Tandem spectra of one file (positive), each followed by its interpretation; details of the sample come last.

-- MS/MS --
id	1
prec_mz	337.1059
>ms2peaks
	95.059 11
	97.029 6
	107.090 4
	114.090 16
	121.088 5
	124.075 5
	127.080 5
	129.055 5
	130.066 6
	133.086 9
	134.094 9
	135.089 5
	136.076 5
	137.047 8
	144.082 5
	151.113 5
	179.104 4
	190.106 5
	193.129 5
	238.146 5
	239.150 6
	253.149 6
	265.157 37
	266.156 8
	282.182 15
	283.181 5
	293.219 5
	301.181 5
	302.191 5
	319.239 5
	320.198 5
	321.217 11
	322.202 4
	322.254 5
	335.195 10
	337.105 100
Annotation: Small ions: 144.082 C10H10N+, 130.066 C9H8N+, 129.055 C6H9O3+, 97.029 C5H5O2+. Retention 173 s.

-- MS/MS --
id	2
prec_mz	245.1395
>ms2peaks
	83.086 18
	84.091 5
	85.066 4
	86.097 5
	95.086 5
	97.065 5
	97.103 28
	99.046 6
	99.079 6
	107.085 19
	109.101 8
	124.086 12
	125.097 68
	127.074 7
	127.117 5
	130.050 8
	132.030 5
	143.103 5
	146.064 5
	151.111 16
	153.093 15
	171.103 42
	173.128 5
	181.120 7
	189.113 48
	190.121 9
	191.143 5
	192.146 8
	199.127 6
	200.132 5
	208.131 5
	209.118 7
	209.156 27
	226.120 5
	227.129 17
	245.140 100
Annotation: Tentative composition C12H21O5+. Retention 174 s.
Assigned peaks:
  83.086 C6H11+
  85.066 C5H9O+
  95.086 C7H11+
  97.065 C6H9O+
  107.085 C8H11+
  109.101 C8H13+
  125.097 C8H13O+
  151.111 C10H15O+ (C2H6O4 lost)
  189.113 C9H17O4+ (C3H4O lost)
  209.118 C12H17O3+ (2 H2O lost)
  227.129 C12H19O4+ (H2O lost)
  245.140 C12H21O5+ (precursor)

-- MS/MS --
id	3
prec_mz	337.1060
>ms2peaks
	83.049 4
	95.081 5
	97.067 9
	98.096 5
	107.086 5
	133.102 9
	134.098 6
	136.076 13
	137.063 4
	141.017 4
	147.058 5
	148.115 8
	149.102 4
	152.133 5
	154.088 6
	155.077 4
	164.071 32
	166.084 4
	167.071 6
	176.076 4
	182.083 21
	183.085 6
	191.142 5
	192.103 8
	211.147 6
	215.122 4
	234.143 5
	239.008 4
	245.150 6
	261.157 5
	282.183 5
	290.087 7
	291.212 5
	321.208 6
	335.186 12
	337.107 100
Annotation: Composition C18H18NaO5+; not identified further. Another ion of the same compound would help confirm this. Retention 175 s.

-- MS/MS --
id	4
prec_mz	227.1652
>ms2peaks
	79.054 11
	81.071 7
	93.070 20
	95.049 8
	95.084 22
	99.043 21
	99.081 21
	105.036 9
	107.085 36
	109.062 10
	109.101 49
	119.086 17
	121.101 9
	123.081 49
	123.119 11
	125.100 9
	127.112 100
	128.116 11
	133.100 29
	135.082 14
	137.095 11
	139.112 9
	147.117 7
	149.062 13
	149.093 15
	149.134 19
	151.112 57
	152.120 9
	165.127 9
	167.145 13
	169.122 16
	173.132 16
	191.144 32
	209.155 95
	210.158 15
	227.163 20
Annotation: Ion C13H23O3+, likely [M+H]+ of C13H22O3; structure open. Retention 175 s.
Assigned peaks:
  79.054 C6H7+
  81.071 C6H9+
  93.070 C7H9+
  95.049 C6H7O+
  99.043 C5H7O2+
  99.081 C6H11O+
  107.085 C8H11+
  109.101 C8H13+
  119.086 C9H11+
  121.101 C9H13+
  123.081 C8H11O+
  127.112 C8H15O+
  139.112 C9H15O+ (C4H8O2 lost)
  147.117 C11H15+ (C2H8O3 lost)
  151.112 C10H15O+ (C3H8O2 lost)
  165.127 C11H17O+ (C2H6O2 lost)
  169.122 C10H17O2+ (C3H6O lost)
  173.132 C13H17+ (3 H2O lost)
  191.144 C13H19O+ (2 H2O lost)
  209.155 C13H21O2+ (H2O lost)
  227.163 C13H23O3+ (precursor)
Chance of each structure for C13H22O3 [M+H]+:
  6,6-dimethyl-2,5,10-undecanetrione, CC(=O)CCCC(C)(C)C(=O)CCC(C)=O (0.19)
  other (0.81)

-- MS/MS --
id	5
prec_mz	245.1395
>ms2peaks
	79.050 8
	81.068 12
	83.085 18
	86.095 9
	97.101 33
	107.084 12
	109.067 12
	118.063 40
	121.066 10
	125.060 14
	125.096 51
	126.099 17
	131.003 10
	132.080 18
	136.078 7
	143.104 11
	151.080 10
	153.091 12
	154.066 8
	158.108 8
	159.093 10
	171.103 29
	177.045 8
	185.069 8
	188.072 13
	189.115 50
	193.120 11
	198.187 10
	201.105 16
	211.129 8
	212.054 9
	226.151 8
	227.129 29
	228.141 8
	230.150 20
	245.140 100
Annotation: Mass differences fit H2O to 227.129. Small ions: 125.060 C7H9O2+, 97.101 C7H13+. Retention 176 s.

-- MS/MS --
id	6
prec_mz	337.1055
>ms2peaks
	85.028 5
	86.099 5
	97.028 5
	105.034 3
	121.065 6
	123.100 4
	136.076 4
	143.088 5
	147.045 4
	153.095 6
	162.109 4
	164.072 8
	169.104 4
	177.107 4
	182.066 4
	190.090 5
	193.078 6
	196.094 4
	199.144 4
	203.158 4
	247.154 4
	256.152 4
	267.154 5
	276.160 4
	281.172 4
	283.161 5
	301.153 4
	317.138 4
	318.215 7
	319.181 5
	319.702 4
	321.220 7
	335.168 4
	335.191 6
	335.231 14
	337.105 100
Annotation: Tentative composition C18H18NaO5+. Another ion of the same compound would help confirm this. Retention 177 s.

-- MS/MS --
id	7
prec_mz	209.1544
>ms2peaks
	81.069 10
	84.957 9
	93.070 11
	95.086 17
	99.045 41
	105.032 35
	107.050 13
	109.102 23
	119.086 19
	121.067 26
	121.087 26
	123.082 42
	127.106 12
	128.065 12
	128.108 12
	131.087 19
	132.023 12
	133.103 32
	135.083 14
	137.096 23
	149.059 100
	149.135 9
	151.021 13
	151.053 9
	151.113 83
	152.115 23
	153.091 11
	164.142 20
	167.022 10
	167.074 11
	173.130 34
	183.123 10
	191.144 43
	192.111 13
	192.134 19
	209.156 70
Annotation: Mass differences fit H2O to 191.144, C4H8 to 153.091. Small ions: 151.113 C10H15O+, 137.096 C9H13O+, 119.086 C9H11+, 107.050 C7H7O+, 99.045 C5H7O2+, 95.086 C7H11+, 93.070 C7H9+. Retention 177 s.

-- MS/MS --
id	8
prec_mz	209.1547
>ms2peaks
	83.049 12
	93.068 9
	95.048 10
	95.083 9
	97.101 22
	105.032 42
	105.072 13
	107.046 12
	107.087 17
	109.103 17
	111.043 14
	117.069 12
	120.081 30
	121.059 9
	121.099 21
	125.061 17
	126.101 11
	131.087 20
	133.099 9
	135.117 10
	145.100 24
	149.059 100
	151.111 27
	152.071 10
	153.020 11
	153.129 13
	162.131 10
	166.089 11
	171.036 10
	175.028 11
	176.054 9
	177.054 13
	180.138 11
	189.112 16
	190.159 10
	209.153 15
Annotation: Small ions: 135.117 C10H15+, 125.061 C7H9O2+, 97.101 C7H13+. Retention 178 s.

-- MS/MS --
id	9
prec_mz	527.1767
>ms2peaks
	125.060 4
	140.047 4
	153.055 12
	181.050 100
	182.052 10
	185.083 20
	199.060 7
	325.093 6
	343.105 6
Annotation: [M+H]+ of C24H30O13; a weak lead is COc1cc(C(=O)OCC2OC(Oc3cc(OC)c(OC)c(OC)c3)C(O)C(O)C2O)cc(OC)c1O or something close to it. Class: Tannins. Retention 180 s.
Assigned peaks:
  125.060 C7H9O2+
  153.055 C8H9O3+
  181.050 C9H9O4+
  199.060 C9H11O5+
  325.093 C15H17O8+
Chance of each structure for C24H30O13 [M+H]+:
  COc1cc(C(=O)OCC2OC(Oc3cc(OC)c(OC)c(OC)c3)C(O)C(O)C2O)cc(OC)c1O (0.12)
  COc1cc(OC)c(OC2OC(COC(=O)c3cc(OC)c(O)c(OC)c3)C(O)C(O)C2O)c(OC)c1 (in silico) (0.04)
  other (0.84)

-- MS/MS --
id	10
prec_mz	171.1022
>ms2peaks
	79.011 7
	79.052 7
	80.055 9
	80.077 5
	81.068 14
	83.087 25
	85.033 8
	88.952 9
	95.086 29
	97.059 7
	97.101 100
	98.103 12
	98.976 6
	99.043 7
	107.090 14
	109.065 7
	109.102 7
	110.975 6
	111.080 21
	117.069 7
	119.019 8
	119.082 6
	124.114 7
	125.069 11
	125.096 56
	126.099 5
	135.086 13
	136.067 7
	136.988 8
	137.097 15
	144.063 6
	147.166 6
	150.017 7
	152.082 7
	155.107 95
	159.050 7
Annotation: Composition C9H15O3+; not identified further. Retention 180 s.

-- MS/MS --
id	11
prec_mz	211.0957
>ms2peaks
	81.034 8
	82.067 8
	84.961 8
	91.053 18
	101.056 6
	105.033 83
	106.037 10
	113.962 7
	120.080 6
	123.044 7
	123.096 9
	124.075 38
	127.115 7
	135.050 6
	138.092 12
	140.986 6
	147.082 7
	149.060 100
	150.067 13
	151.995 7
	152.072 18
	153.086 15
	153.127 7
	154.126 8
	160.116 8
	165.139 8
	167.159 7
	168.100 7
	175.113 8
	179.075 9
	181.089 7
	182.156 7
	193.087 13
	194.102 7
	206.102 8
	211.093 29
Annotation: Tentative composition C9H16NaO4+. A better scan would help confirm this. Retention 180 s.

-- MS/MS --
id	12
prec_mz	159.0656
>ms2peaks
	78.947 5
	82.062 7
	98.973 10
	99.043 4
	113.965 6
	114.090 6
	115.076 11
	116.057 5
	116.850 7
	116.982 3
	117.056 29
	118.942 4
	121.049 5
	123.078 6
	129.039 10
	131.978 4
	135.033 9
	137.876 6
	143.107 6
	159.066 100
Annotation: Tentative composition C7H11O4+. Retention 181 s.

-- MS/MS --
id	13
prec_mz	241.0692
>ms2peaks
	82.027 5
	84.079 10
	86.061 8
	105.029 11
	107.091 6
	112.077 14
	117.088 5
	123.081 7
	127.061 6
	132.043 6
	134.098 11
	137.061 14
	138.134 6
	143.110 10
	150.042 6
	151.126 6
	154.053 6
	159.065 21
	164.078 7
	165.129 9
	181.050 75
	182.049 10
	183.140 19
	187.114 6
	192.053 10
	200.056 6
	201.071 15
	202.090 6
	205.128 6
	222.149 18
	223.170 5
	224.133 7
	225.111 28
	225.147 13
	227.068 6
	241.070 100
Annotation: Tentatively triacetin, CC(=O)OCC(COC(C)=O)OC(C)=O (C9H14O6, [M+Na]+). Retention 182 s.

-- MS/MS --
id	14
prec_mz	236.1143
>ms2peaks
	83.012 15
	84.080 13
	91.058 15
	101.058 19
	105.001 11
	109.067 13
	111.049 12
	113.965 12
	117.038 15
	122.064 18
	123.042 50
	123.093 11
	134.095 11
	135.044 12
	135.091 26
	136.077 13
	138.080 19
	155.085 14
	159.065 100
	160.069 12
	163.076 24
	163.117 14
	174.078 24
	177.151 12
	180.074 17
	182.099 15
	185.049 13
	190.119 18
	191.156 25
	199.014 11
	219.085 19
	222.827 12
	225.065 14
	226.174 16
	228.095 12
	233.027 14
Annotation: Tentative composition C9H18NO6+. Another ion of the same compound would help confirm this. Retention 182 s.

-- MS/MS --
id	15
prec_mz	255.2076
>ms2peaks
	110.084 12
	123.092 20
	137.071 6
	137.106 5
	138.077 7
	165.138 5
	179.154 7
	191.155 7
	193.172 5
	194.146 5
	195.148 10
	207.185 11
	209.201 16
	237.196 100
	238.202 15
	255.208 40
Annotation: Tentative composition C14H27N2O2+. Retention 182 s.
Assigned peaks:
  123.092 C7H11N2+
  137.071 C7H9N2O+
  179.154 C11H19N2+ (C3H8O2 lost)
  191.155 C12H19N2+ (C2H8O2 lost)
  207.185 C13H23N2+ (CH4O2 lost)
  209.201 C13H25N2+ (CH2O2 lost)
  237.196 C14H25N2O+ (H2O lost)
  255.208 C14H27N2O2+ (precursor)

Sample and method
Sample origin: Homo sapiens
Acquired on: maXis
Study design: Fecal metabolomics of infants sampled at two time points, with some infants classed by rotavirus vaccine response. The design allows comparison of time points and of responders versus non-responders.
Clinical group: rotavirus vaccine non-responder
Material: stool
Extract: ethanol extraction
Recent antibiotic use: <1 month
Title: CMI - UVA Fecal Metabolomics 10.11.2018
Repository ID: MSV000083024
